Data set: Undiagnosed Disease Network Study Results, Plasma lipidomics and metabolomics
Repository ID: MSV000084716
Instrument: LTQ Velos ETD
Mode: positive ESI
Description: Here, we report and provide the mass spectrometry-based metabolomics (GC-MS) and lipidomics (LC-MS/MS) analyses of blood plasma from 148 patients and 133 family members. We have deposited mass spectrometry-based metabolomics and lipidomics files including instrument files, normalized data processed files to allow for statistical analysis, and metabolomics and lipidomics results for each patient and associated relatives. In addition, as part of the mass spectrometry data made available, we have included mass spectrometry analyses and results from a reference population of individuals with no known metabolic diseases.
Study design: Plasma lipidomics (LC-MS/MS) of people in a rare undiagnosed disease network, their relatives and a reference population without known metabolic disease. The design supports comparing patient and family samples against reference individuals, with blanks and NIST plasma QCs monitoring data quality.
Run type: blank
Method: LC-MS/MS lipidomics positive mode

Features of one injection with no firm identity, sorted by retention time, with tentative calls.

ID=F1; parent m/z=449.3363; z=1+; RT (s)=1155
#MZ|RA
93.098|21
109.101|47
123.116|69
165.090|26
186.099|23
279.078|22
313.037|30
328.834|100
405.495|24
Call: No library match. No confident formula. Fragments with one fitting formula: 123.116 C9H15+, 109.101 C8H13+.

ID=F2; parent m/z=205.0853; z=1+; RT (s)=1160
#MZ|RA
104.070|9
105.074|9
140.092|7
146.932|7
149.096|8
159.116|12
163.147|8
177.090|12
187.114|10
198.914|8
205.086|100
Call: Best ion formula, uncertain: C12H13O3+.

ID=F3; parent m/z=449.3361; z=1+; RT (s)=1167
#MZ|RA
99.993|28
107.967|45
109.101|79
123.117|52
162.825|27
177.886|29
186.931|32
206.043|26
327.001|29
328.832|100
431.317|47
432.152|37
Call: Best ion formula, uncertain: C26H45N2O4+. This scan alone may not settle the call.

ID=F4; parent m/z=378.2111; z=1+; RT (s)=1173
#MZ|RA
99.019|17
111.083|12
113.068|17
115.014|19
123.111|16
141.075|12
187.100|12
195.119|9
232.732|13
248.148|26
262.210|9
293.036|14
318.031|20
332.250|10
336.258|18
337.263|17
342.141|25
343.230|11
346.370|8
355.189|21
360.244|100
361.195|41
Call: Best ion formula, uncertain: C17H32NO8+. This scan alone may not settle the call. Some main peaks are unassigned, so the spectrum may be mixed.

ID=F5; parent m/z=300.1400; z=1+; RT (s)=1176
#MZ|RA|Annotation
101.962|8|
113.027|47|
137.182|6|
154.927|25|
159.022|6|
160.973|18|
164.962|9|
180.077|25|C8H10N3O2+
195.039|8|
212.108|12|
219.036|8|
221.847|8|
237.156|8|
240.107|47|C9H14N5O3+ loss of CH4N2O
242.030|9|
243.205|9|
254.106|10|
258.160|6|
264.829|40|
265.963|6|
282.132|61|C10H16N7O3+ loss of H2O
283.115|100|C10H15N6O4+ loss of NH3
Call: Best ion formula, uncertain: C10H18N7O4+.

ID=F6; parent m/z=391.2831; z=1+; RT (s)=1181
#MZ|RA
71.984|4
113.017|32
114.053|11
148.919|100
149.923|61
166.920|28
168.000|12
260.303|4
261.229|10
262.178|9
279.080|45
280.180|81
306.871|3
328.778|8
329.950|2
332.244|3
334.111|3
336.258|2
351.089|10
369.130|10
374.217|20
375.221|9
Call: Best ion formula, uncertain: C24H39O4+. This scan alone may not settle the call. Some main peaks are unassigned, so the spectrum may be mixed.

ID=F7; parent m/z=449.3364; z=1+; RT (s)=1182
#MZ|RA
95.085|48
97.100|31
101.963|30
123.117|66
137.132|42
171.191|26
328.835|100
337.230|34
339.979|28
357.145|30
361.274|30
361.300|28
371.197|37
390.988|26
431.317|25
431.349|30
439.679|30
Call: Best ion formula, uncertain: C26H45N2O4+. This scan alone may not settle the call.

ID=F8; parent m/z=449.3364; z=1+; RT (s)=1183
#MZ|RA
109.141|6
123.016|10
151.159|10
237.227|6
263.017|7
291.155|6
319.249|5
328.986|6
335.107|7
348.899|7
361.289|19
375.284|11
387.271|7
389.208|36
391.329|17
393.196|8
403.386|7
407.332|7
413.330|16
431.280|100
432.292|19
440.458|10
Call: Best ion formula, uncertain: C26H45N2O4+. This scan alone may not settle the call. Some main peaks are unassigned, so the spectrum may be mixed.

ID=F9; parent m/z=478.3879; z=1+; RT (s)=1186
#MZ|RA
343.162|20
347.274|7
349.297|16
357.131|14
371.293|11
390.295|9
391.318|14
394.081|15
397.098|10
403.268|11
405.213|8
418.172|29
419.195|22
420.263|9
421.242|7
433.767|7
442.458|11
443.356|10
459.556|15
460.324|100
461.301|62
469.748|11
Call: Best ion formula, uncertain: C29H52NO4+. This scan alone may not settle the call. Some main peaks are unassigned, so the spectrum may be mixed.

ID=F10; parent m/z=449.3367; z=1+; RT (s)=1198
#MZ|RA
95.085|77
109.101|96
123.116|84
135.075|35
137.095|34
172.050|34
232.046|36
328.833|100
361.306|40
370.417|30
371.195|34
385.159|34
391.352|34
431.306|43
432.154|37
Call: Best ion formula, uncertain: C26H45N2O4+. This scan alone may not settle the call.

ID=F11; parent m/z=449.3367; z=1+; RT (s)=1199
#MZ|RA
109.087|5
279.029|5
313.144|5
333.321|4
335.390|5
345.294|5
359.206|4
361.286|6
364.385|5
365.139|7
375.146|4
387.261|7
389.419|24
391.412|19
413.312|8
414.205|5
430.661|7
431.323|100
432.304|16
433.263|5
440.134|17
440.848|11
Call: Best ion formula, uncertain: C26H45N2O4+.

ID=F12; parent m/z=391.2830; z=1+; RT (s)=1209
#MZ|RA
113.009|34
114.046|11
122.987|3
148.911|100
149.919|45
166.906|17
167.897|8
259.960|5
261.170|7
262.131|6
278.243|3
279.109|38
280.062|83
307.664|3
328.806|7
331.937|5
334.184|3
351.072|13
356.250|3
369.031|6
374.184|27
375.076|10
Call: Best ion formula, uncertain: C24H39O4+. This scan alone may not settle the call. Some main peaks are unassigned, so the spectrum may be mixed.

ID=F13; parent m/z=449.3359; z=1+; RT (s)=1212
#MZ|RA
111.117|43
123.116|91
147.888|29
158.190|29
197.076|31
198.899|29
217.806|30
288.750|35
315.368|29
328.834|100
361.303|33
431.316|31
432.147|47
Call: Best ion formula, uncertain: C26H45N2O4+. This scan alone may not settle the call.

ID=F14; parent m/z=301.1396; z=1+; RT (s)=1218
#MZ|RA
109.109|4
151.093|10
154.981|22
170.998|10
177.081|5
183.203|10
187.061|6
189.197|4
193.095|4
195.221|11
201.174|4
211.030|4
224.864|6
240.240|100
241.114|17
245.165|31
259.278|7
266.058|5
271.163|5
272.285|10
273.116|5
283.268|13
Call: Ion formula C16H22NaO4+; adduct and structure open. This ion alone may not settle the call.

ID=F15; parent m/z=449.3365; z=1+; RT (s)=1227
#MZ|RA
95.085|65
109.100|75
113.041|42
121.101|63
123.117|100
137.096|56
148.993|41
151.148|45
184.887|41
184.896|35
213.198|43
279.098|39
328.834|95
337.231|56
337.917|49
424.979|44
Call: Best ion formula, uncertain: C26H45N2O4+.

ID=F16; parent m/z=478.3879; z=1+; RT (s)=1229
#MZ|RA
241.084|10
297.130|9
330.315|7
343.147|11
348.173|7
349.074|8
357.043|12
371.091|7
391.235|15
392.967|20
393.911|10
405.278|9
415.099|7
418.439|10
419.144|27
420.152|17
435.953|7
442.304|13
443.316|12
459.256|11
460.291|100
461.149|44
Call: Best ion formula, uncertain: C29H52NO4+. This scan alone may not settle the call. Some main peaks are unassigned, so the spectrum may be mixed.

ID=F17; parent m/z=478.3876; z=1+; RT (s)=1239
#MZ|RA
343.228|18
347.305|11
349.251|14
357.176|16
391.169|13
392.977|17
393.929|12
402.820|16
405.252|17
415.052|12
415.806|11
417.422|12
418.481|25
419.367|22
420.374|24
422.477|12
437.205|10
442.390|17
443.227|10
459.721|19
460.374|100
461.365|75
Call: Best ion formula, uncertain: C29H52NO4+. Some main peaks are unassigned, so the spectrum may be mixed.

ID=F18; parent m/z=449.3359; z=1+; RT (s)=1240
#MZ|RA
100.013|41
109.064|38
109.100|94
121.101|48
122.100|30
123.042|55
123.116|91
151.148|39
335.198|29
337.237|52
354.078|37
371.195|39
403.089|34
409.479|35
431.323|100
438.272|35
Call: Best ion formula, uncertain: C26H45N2O4+.

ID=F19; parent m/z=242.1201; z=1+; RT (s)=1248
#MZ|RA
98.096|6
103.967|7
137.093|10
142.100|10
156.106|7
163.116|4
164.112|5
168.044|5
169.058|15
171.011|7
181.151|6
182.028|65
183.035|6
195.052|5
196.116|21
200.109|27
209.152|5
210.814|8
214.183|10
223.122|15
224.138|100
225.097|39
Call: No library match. No confident formula. Neutral losses: C2H2O to 200.109, CH2O2 to 196.116. Fragments with one fitting formula: 98.096 C6H12N+.

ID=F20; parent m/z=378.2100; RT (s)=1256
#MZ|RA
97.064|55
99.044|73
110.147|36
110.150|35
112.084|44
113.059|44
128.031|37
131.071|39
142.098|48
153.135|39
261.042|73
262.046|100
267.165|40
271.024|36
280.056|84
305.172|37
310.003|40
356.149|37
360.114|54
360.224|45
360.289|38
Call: Best ion formula, uncertain: C17H32NO8+. This scan alone may not settle the call.

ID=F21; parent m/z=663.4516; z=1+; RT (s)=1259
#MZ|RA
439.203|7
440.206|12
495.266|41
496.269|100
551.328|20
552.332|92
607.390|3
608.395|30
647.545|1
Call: [M+H]+ of C42H63O4P, probably Tris(2,4-di-tert-butylphenyl)phosphate, CC(C)(C)c1ccc(OP(=O)(Oc2ccc(C(C)(C)C)cc2C(C)(C)C)Oc2ccc(C(C)(C)C)cc2C(C)(C)C)c(C(C)(C)C)c1.

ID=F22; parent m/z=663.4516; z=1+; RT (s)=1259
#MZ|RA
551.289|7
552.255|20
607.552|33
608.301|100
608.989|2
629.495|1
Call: Ion formula C42H64O4P+; adduct and structure open. This scan alone may not settle the call. Some main peaks are unassigned, so the spectrum may be mixed.
